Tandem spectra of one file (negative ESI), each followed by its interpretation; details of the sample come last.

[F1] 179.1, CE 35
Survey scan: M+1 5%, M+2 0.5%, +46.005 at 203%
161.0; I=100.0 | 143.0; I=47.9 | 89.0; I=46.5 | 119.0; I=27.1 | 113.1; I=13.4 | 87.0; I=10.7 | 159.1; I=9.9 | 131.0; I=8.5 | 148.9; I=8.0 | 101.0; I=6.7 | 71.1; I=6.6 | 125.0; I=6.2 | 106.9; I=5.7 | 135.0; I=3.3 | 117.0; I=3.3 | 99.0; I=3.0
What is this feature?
Ion formula probably C6H11O6-. This ion alone may not settle the call. RT = 1372 s

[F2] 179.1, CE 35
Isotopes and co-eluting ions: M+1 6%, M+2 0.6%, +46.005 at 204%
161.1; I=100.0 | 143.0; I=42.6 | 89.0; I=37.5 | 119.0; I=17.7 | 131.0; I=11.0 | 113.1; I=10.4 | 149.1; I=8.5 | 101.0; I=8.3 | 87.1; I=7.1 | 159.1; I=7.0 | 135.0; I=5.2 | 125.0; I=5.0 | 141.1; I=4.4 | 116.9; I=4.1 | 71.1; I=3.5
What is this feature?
Ion formula probably C6H11O6-. This ion alone may not settle the call. RT = 1374 s

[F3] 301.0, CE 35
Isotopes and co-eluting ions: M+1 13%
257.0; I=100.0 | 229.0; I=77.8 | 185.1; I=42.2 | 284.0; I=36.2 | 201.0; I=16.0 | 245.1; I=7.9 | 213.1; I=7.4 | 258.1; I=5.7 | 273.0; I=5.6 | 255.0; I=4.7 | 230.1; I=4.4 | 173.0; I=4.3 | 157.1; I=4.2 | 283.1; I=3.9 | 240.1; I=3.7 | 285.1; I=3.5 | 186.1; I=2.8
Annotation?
Ion formula probably C14H5O8-. This scan alone may not settle the call. RT = 1378 s

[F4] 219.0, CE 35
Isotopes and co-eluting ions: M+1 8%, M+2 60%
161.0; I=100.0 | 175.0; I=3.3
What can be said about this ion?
Ion formula C8H5Cl2O3-; adduct and structure open. RT = 1374 s

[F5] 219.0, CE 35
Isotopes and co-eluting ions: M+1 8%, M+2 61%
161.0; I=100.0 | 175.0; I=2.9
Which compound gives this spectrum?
Ion formula C8H5Cl2O3-; adduct and structure open. This scan alone may not settle the call. RT = 1376 s

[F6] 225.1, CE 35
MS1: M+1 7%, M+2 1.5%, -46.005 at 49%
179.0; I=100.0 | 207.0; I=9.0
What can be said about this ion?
Ion formula probably C7H13O8-. This ion alone may not settle the call. RT = 1375 s

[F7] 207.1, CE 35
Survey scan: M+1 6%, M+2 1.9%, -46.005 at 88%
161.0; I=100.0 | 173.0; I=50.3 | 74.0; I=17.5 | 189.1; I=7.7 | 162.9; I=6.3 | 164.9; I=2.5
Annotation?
Ion formula probably C7H11O7-. This ion alone may not settle the call. RT = 1364 s

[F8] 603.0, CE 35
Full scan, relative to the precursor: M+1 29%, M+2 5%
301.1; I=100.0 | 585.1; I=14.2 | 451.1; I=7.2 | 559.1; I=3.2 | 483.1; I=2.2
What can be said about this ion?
Ion formula probably C28H11O16-. This ion alone may not settle the call. RT = 1381 s

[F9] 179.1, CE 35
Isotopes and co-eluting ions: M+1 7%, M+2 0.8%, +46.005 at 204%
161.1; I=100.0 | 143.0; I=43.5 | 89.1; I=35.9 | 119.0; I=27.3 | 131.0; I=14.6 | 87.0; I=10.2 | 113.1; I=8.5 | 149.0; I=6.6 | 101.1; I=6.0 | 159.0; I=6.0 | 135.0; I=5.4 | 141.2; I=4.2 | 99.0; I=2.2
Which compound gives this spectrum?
Ion formula probably C6H11O6-. This ion alone may not settle the call. RT = 1365 s

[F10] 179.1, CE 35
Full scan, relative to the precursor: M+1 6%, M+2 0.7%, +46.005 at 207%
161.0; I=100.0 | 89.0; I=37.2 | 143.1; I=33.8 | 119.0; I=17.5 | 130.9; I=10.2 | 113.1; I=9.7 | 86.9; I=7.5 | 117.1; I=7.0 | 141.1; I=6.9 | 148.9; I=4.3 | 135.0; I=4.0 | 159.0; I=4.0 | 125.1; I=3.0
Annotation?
Ion formula probably C6H11O6-. This scan alone may not settle the call. RT = 1370 s

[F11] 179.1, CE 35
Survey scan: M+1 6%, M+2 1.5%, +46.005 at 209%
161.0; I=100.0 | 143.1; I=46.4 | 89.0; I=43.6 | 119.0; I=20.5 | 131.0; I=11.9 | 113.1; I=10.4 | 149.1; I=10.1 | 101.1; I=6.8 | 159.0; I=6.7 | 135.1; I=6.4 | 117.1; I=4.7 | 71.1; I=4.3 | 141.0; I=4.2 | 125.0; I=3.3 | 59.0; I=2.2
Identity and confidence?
Ion formula probably C6H11O6-. This scan alone may not settle the call. RT = 1380 s

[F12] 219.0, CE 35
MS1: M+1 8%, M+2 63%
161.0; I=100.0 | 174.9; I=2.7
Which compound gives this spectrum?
Ion formula probably C8H5Cl2O3-. RT = 1369 s

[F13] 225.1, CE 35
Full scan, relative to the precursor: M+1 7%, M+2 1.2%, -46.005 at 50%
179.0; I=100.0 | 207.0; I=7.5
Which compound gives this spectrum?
Ion formula probably C7H13O8-. This ion alone may not settle the call. RT = 1377 s

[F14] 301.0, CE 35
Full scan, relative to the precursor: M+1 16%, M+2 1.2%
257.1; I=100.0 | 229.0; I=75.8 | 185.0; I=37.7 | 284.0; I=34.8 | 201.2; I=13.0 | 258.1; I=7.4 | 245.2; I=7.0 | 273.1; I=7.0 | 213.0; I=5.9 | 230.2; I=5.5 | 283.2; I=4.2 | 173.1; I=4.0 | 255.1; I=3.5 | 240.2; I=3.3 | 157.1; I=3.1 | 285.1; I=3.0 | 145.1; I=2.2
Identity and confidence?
Ion formula C14H5O8-; adduct and structure open. This scan alone may not settle the call. RT = 1379 s

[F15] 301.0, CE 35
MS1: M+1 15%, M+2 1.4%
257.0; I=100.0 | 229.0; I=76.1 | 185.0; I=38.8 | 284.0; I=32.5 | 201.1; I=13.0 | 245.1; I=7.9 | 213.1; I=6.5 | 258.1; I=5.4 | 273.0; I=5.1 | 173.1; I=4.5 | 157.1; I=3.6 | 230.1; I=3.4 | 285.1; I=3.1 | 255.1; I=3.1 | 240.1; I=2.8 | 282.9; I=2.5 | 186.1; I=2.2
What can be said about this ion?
Ion formula probably C14H5O8-. This scan alone may not settle the call. RT = 1381 s

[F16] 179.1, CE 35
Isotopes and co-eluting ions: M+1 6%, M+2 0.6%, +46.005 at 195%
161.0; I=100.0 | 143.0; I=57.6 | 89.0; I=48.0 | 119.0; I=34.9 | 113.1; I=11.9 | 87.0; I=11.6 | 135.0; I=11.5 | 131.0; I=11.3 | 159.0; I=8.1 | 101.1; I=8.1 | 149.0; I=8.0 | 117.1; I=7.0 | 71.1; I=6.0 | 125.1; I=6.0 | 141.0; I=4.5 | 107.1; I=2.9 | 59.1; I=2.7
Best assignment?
Ion formula probably C6H11O6-. This ion alone may not settle the call. RT = 1363 s

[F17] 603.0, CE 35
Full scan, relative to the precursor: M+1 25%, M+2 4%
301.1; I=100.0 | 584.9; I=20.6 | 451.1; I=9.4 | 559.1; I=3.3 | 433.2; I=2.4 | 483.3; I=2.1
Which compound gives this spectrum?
Ion formula probably C28H11O16-. This ion alone may not settle the call. RT = 1379 s

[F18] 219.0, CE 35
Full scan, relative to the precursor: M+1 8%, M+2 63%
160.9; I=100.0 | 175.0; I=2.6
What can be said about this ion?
Ion formula probably C8H5Cl2O3-. RT = 1371 s

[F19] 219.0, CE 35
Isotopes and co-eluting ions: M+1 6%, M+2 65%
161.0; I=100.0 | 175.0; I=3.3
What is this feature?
Ion formula C8H5Cl2O3-; adduct and structure open. This scan alone may not settle the call. RT = 1367 s

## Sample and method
Listed for the study as a whole: Jatropha curcas, blank sample
Acquired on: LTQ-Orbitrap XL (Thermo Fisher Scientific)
This injection: isolate: KDRI2022_SE15_JC0002; organism: Jatropha curcas; tissue: fruit; dev stage: stage 2
Dataset: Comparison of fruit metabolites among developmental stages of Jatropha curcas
